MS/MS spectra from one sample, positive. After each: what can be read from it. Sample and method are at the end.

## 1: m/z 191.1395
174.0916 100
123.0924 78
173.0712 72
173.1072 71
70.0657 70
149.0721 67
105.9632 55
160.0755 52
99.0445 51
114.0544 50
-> Tentative composition C8H19N2O3+. A better scan would help confirm this. RT = 1.2 min

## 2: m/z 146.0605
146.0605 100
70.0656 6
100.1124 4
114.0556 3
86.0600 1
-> Composition C9H8NO+; not identified further. A better scan would help confirm this. RT = 1.2 min

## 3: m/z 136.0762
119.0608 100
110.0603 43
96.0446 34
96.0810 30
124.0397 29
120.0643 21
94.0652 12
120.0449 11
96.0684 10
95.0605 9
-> Tentative composition C8H10NO+. Possibly formed in the source. Much of the strong signal is not assigned to this ion. RT = 1.3 min

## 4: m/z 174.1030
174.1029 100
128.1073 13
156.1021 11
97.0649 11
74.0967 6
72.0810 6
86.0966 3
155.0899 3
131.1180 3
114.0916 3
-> Low-mass fragments fit 97.0649 C6H9O+, 86.0966 C5H12N+, 74.0967 C4H12N+, 72.0810 C4H10N+. Commonly read as 86.0966 (leucine or isoleucine immonium), though other structures fit. RT = 1.3 min

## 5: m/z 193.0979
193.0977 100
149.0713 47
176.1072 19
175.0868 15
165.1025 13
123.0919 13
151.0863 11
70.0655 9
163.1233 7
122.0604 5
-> Tentative composition C10H13N2O2+. A better scan would help confirm this. RT = 1.3 min.
Structure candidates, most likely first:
  O=C1C2CCCN2C(=O)C2=CCCN12 as [M+H]+ (in silico) 0.09
  Pelopurin A, O=C1C2CCCN2C(=O)C2(O)CCCN12 as [M+H-H2O]+ 0.03
  something else 0.88
Peak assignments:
  m/z 70.0655 C4H8N+ loss of C6H5NO2
  m/z 122.0604 C7H8NO+ loss of C3H5NO
  m/z 149.0713 C8H9N2O+ loss of C2H4O
  m/z 151.0863 C8H11N2O+ loss of C2H2O
  m/z 165.1025 C9H13N2O+ loss of CO
  m/z 175.0868 C10H11N2O+ loss of H2O
  m/z 193.0977 precursor

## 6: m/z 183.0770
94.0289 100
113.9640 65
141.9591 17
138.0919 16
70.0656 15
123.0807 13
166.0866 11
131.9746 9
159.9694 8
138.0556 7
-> Ion C8H11N2O3+, likely [M+H]+ of C8H10N2O3; structure open. RT = 1.3 min

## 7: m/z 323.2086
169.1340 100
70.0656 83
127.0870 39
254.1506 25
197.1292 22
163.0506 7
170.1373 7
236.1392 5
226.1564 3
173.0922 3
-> Ion C16H27N4O3+, likely [M+H]+ of C16H26N4O3; structure open. RT = 1.3 min.
Peak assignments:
  m/z 70.0656 C4H8N+
  m/z 127.0870 C6H11N2O+ loss of C10H16N2O2
  m/z 163.0506 C8H7N2O2+ loss of C8H20N2O
  m/z 169.1340 C9H17N2O+ loss of C7H10N2O2
  m/z 197.1292 C10H17N2O2+ loss of C6H10N2O
  m/z 236.1392 C12H18N3O2+ loss of C4H9NO
  m/z 254.1506 C12H20N3O3+ loss of C4H7N

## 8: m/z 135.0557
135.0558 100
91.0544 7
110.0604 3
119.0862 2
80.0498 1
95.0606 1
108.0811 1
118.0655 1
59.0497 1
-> Composition C7H7N2O+; not identified further. RT = 1.2 min

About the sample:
Organism or sample type: Homo sapiens
Mass spectrometer: Q Exactive
Treatment: hydrogen peroxide bleaching
Method: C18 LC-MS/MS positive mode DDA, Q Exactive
Material: tooth crown (enamel and dentin)
Study: phase 3 300 human teeth samples
Keywords: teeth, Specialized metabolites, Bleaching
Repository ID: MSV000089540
